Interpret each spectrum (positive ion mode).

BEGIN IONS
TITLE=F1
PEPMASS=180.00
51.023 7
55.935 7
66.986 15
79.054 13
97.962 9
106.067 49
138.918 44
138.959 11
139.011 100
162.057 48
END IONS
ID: Reads as inorganic or metal-containing ion. A better scan would help confirm this. Estimated probability 0.78. It comes off at 478 s.

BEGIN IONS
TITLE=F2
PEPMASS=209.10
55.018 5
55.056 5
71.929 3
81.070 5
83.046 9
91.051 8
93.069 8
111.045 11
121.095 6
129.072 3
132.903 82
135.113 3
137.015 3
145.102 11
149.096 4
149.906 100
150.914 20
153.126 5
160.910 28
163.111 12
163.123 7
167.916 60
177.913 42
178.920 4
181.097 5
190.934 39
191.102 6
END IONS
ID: Reads as inorganic or metal-containing ion. Estimated probability 0.80. It comes off at 479 s.

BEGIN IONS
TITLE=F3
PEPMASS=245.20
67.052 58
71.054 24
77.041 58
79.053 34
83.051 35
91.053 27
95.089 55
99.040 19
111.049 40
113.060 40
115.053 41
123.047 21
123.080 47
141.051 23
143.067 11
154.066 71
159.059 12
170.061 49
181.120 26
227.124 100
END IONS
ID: Reads as inorganic or metal-containing ion. A better scan would help confirm this. Estimated probability 0.78. It comes off at 479 s.

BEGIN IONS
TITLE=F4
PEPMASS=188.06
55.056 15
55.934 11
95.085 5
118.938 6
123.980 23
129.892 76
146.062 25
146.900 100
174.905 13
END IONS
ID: Reads as inorganic or metal-containing ion. A better scan would help confirm this. Estimated probability 0.78. It comes off at 480 s.

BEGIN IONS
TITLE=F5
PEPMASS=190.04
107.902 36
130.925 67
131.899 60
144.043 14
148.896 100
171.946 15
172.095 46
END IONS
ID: Reads as inorganic or metal-containing ion. Estimated probability 0.80. It comes off at 480 s.

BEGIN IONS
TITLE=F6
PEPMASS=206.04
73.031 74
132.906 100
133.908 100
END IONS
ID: Reads as inorganic or metal-containing ion. A better scan would help confirm this. Estimated probability 0.78. It comes off at 480 s.

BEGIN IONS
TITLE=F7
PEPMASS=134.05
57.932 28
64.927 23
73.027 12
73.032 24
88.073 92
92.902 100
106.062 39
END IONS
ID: Reads as inorganic or metal-containing ion. A better scan would help confirm this. Estimated probability 0.78. It comes off at 480 s.

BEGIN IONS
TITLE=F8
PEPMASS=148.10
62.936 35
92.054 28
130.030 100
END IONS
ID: Reads as inorganic or metal-containing ion. A better scan would help confirm this. Estimated probability 0.78. It comes off at 480 s.

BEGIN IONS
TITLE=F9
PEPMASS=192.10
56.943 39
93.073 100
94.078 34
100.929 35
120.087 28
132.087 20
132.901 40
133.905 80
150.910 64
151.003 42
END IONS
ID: Reads as inorganic or metal-containing ion. A better scan would help confirm this. Estimated probability 0.78. It comes off at 480 s.

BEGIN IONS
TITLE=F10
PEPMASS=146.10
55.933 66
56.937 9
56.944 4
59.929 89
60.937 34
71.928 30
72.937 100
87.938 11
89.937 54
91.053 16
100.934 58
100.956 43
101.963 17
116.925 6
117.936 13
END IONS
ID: Reads as inorganic or metal-containing ion. Estimated probability 0.80. It comes off at 480 s.

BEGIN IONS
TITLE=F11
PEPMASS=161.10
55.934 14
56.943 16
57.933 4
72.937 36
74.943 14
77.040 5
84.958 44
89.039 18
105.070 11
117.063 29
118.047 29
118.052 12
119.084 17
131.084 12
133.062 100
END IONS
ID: Reads as inorganic or metal-containing ion. A better scan would help confirm this. Estimated probability 0.78. It comes off at 480 s.

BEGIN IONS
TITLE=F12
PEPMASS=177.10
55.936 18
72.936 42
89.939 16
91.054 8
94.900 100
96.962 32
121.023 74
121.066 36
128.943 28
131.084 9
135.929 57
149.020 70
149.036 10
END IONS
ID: Reads as inorganic or metal-containing ion. A better scan would help confirm this. Estimated probability 0.78. It comes off at 481 s.

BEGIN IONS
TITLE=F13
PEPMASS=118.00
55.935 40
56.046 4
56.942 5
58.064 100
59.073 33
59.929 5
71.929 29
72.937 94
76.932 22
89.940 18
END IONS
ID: Reads as inorganic or metal-containing ion. Estimated probability 0.80. It comes off at 481 s.

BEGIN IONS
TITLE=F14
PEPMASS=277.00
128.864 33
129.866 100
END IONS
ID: Reads as inorganic or metal-containing ion. A better scan would help confirm this. Estimated probability 0.78. It comes off at 481 s.

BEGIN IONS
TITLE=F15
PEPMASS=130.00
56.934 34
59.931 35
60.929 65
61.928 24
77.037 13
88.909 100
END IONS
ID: Reads as inorganic or metal-containing ion. A better scan would help confirm this. Estimated probability 0.78. It comes off at 481 s.

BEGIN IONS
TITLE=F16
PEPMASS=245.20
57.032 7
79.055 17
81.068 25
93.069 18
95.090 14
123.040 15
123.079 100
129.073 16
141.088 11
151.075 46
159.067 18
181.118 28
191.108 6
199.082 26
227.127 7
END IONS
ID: Reads as inorganic or metal-containing ion. A better scan would help confirm this. Estimated probability 0.78. It comes off at 481 s.

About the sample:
Species: Mus musculus
Instrument: ABI Sciex 5600 TripleTOF
Material: serum
Treatment: none (chow diet)
Genotype: Ahr heterozygous (Ahr+/-)
This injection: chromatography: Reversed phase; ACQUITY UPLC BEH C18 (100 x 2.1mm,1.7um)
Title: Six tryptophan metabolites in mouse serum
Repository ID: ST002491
